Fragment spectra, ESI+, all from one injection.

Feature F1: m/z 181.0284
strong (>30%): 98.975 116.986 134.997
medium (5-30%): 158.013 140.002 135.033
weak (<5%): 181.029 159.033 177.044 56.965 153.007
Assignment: Reads as calcium adduct ion (CaC6H9N2O2+). Estimated probability 0.89.

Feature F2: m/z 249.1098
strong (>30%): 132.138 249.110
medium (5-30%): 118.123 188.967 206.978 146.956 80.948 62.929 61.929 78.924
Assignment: Fragments with one fitting formula: 132.138 C7H18NO+, 118.123 C6H16NO+. No formula scored well. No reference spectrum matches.

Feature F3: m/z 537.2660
strong (>30%): 361.235 [C20H34NaO4+ loss of C6H8O6] 537.268 [C26H42NaO10+ (precursor)]
medium (5-30%): 343.223 184.073 121.068 343.195 [C14H31O9+ loss of C12H11NaO] 180.952 203.121
weak (<5%): 191.242
Assignment: Tentative composition C26H42NaO10+. Estimated probability 0.82.
